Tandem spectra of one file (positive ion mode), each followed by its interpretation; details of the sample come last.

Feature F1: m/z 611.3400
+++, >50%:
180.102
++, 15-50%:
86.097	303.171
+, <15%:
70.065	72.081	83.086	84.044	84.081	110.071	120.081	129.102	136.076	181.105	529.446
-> Ion formula probably C33H47N4O7+. This scan alone may not settle the call. Eluted at 4.1 min.
Peak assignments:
  70.065 = C4H8N+
  72.081 = C4H10N+
  84.081 = C5H10N+
  86.097 = C5H12N+
  120.081 = C8H10N+
  180.102 = C10H14NO2+
  303.171 = C17H23N2O3+

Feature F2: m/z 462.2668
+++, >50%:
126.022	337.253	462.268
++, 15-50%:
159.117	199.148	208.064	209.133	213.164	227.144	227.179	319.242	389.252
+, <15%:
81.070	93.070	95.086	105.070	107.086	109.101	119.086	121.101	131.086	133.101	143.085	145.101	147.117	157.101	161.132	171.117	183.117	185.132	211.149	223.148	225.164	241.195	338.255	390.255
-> Ion formula probably C26H40NO4S+. Eluted at 4.1 min.
Peak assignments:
  81.070 = C6H9+
  93.070 = C7H9+
  95.086 = C7H11+
  105.070 = C8H9+
  107.086 = C8H11+
  109.101 = C8H13+
  119.086 = C9H11+
  121.101 = C9H13+
  126.022 = C2H8NO3S+
  131.086 = C10H11+
  133.101 = C10H13+
  143.085 = C11H11+
  145.101 = C11H13+
  147.117 = C11H15+
  157.101 = C12H13+
  159.117 = C12H15+
  161.132 = C12H17+
  171.117 = C13H15+
  183.117 = C14H15+
  185.132 = C14H17+
  199.148 = C15H19+
  208.064 = C7H14NO4S+
  209.133 = C16H17+
  211.149 = C16H19+
  213.164 = C16H21+
  223.148 = C17H19+
  225.164 = C17H21+
  227.144 = C16H19O+
  227.179 = C17H23+
  241.195 = C18H25+
  319.242 = C24H31+
  337.253 = C24H33O+
  389.252 = C24H37O2S+
  462.268 = precursor

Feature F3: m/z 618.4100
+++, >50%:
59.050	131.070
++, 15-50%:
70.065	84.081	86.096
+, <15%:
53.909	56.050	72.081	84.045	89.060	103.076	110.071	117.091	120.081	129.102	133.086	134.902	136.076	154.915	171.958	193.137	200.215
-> Low-mass fragments fit 136.076 C8H10NO+, 133.086 C6H13O3+, 131.070 C6H11O3+, 120.081 C8H10N+, 117.091 C6H13O2+, 103.076 C5H11O2+, 89.060 C4H9O2+, 86.096 C5H12N+, 84.081 C5H10N+, 72.081 C4H10N+, 70.065 C4H8N+, 59.050 C3H7O+. Often a marker: 86.096 (leucine or isoleucine immonium), 84.081 (lysine or pipecolate immonium), 70.065 (proline immonium); isomers are possible. Formula candidates: C34H56N3O7+ (91% of fragment height). Eluted at 4.2 min.

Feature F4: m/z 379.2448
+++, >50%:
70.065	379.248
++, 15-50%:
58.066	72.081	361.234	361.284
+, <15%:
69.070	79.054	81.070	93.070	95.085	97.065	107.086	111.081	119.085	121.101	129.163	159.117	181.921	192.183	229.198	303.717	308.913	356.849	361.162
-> Precursor loses H2O to 361.234. Low-mass fragments fit 159.117 C12H15+, 121.101 C9H13+, 119.085 C9H11+, 111.081 C7H11O+, 107.086 C8H11+, 97.065 C6H9O+, 95.085 C7H11+, 93.070 C7H9+, 81.070 C6H9+, 79.054 C6H7+, 72.081 C4H10N+, 70.065 C4H8N+, 69.070 C5H9+, 58.066 C3H8N+. Often a marker: 70.065 (proline immonium); isomers are possible. Eluted at 4.2 min.

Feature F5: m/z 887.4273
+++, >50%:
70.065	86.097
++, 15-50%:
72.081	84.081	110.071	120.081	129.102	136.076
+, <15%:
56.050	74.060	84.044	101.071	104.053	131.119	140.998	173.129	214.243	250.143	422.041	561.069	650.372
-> Low-mass fragments fit 173.129 C8H17N2O2+, 136.076 C8H10NO+, 120.081 C8H10N+, 110.071 C5H8N3+, 101.071 C4H9N2O+, 86.097 C5H12N+, 84.081 C5H10N+, 84.044 C4H6NO+, 74.060 C3H8NO+, 72.081 C4H10N+, 70.065 C4H8N+, 56.050 C3H6N+. Often a marker: 136.076 (tyrosine immonium), 120.081 (phenylalanine immonium), 110.071 (histidine immonium); isomers are possible. Eluted at 4.2 min.

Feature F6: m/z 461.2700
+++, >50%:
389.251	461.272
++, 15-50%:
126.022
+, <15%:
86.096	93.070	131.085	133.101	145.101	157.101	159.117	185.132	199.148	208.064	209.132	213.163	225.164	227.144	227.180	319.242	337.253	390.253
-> Ion C21H42NaO9+, likely [M+Na]+ of C21H42O9; structure open. This scan alone may not settle the call. Eluted at 4.2 min.
Possible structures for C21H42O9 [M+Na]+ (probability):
  31% CCCCCCOCCOCCOCCOCCOCCOCCOCCC(=O)O
  14% CC(O)COC(C)COC(C)COC(C)COC(C)COC(C)COCCC(=O)O
  55% none of these
Peak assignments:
  159.117 = C12H15+
  209.132 = C16H17+
  227.144 = C16H19O+
  389.251 = C18H38NaO7+
  461.272 = precursor

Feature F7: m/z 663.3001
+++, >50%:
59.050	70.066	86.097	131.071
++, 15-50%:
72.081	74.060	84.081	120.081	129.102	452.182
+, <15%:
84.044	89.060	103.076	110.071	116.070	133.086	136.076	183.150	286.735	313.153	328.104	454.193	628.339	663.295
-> Low-mass fragments fit 136.076 C8H10NO+, 133.086 C6H13O3+, 131.071 C6H11O3+, 120.081 C8H10N+, 116.070 C5H10NO2+, 110.071 C5H8N3+, 103.076 C5H11O2+, 89.060 C4H9O2+, 86.097 C5H12N+, 84.081 C5H10N+, 84.044 C4H6NO+, 74.060 C3H8NO+, 72.081 C4H10N+, 70.066 C4H8N+, 59.050 C3H7O+. Often a marker: 120.081 (phenylalanine immonium), 86.097 (leucine or isoleucine immonium), 84.081 (lysine or pipecolate immonium); isomers are possible. Eluted at 4.2 min.

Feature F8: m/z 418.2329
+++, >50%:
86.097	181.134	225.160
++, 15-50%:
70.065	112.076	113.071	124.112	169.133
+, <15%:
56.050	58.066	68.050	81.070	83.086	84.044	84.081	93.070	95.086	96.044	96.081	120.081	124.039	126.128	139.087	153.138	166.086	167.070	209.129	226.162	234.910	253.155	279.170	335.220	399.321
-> Formula candidates: C22H32N3O5+ (94% of fragment height). If right, neutral C22H31N3O5, [M+H]+. If C22H32N3O5+: fragments: 279.170 C15H23N2O3+, 253.155 C13H21N2O3+, 225.160 C12H21N2O2+, 209.129 C11H17N2O2+, 181.134 C10H17N2O+, 169.133 C9H17N2O+, 167.070 C9H11O3+, 166.086 C9H12NO2+, 139.087 C7H11N2O+, 126.128 C8H16N+, 124.112 C8H14N+, 124.039 C6H6NO2+, 120.081 C8H10N+, 113.071 C5H9N2O+, 112.076 C6H10NO+, 96.081 C6H10N+, 96.044 C5H6NO+, 95.086 C7H11+, 86.097 C5H12N+, 70.065 C4H8N+, 68.050 C4H6N+, 58.066 C3H8N+, 56.050 C3H6N+. Eluted at 4.2 min.

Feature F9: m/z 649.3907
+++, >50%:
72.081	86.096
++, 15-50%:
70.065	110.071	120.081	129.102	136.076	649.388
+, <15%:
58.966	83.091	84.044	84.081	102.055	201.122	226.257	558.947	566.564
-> Ion formula probably C30H54N6NaO8+. Another ion of the same compound would help confirm this. Eluted at 4.2 min.
Peak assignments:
  70.065 = C4H8N+
  72.081 = C4H10N+
  84.044 = C4H6NO+
  84.081 = C5H10N+
  86.096 = C5H12N+
  102.055 = C4H8NO2+
  110.071 = C5H8N3+
  120.081 = C8H10N+
  136.076 = C8H10NO+
  201.122 = C9H17N2O3+
  649.388 = precursor

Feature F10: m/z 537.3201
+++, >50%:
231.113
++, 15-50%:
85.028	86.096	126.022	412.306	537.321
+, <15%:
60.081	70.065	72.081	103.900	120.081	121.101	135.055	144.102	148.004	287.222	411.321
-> Low-mass fragments fit 144.102 C7H14NO2+, 120.081 C8H10N+, 86.096 C5H12N+, 85.028 C4H5O2+, 72.081 C4H10N+. Often a marker: 86.096 (leucine or isoleucine immonium), 85.028 (the acylcarnitine marker); isomers are possible. Eluted at 4.2 min.

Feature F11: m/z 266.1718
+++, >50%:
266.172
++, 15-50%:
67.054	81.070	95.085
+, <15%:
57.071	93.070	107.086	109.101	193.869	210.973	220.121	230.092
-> Ion formula probably C13H25NNaO3+. Another ion of the same compound would help confirm this. Eluted at 4.2 min.
Peak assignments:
  57.071 = C4H9+
  67.054 = C5H7+
  81.070 = C6H9+
  93.070 = C7H9+
  95.085 = C7H11+
  107.086 = C8H11+
  109.101 = C8H13+
  266.172 = precursor

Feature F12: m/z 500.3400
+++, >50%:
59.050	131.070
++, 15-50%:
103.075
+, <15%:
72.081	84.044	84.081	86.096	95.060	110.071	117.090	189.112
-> Ion formula probably C23H50NO10+. This scan alone may not settle the call. Eluted at 4.3 min.
Peak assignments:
  59.050 = C3H7O+
  103.075 = C5H11O2+
  131.070 = C6H11O3+

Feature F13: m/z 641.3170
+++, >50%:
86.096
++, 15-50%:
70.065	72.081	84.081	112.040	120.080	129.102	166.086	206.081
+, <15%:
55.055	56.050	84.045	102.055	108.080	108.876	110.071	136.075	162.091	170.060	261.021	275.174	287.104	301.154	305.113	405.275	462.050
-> Low-mass fragments fit 136.075 C8H10NO+, 120.080 C8H10N+, 112.040 C5H6NO2+, 110.071 C5H8N3+, 108.080 C7H10N+, 102.055 C4H8NO2+, 86.096 C5H12N+, 84.081 C5H10N+, 84.045 C4H6NO+, 72.081 C4H10N+, 70.065 C4H8N+, 56.050 C3H6N+. Often a marker: 120.080 (phenylalanine immonium), 86.096 (leucine or isoleucine immonium), 84.081 (lysine or pipecolate immonium); isomers are possible. Eluted at 4.3 min.

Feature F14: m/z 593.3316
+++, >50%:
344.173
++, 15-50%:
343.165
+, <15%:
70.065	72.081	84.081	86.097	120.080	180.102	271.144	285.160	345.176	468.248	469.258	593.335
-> Ion C33H45N4O6+, likely [M+H]+ of C33H44N4O6; structure open. Eluted at 4.3 min.
Possible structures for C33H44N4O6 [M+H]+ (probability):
  16% CCC1=C(C)C(Cc2[nH]c(C=C3N=C(CC4NC(=O)C(C)C4CC)C(C)=C3CCC(=O)O)c(CCC(=O)O)c2C)NC1=O (in silico)
  84% none of these
Peak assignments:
  70.065 = C4H8N+
  72.081 = C4H10N+
  86.097 = C5H12N+
  180.102 = C10H14NO2+
  285.160 = C17H21N2O2+
  343.165 = C19H23N2O4+
  344.173 = C19H24N2O4+•
  468.248 = C26H34N3O5+
  469.258 = C28H37O6+
  593.335 = precursor

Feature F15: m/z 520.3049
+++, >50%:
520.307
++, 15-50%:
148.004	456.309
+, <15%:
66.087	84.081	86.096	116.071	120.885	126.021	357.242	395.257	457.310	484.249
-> Ion C27H47NNaO5S+, likely [M+Na]+ of C27H47NO5S; structure open. Eluted at 4.3 min.
Possible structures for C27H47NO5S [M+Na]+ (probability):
  8% CC1CCC2(C)C(C1)CC(O)C1C2CCC2(C)C(C(C)CCC(=O)NCCS(=O)(=O)O)CCC12
  7% CC(CCC(=O)NCCS(=O)(=O)O)C1CCC2C1(C)CCC1C3(C)CCCCC3CC(O)C12C
  7% COC1CCC2(C)C(CCC3C2CCC2(C)C(C(C)CCC(=O)NCCS(=O)(=O)O)CCC32)C1 (in silico)
  4% CC(CCCC(=O)NCCS(=O)(=O)O)C1CCC2C3CCC4CC(O)CCC4(C)C3CCC12C (in silico)
  4% CC(CC(C)C1CCC2C3CCC4CC(O)CCC4(C)C3CCC12C)C(=O)NCCS(=O)(=O)O
  70% none of these
Peak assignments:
  84.081 = C5H10N+
  86.096 = C5H12N+
  116.071 = C5H10NO2+
  126.021 = C2H8NO3S+
  456.309 = C26H43NNaO4+
  520.307 = precursor

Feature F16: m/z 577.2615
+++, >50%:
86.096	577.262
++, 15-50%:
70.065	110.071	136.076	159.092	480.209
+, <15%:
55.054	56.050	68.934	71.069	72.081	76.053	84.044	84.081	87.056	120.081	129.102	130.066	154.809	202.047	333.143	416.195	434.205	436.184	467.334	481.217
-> Low-mass fragments fit 159.092 C10H11N2+, 136.076 C8H10NO+, 130.066 C9H8N+, 120.081 C8H10N+, 110.071 C5H8N3+, 87.056 C3H7N2O+, 86.096 C5H12N+, 84.081 C5H10N+, 84.044 C4H6NO+, 72.081 C4H10N+, 70.065 C4H8N+, 56.050 C3H6N+, 55.054 C4H7+. Often a marker: 159.092 (tryptophan immonium), 136.076 (tyrosine immonium), 120.081 (phenylalanine immonium); isomers are possible. Eluted at 4.3 min.

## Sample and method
Sample origin: Mus musculus
Instrument: Q Exactive
This injection: method: reverse phase C18, positive ESI, Q Exactive; extract: methanol-water (1:1); material: caecum
Project: ABX 3D Mouse Plates 1-16
MassIVE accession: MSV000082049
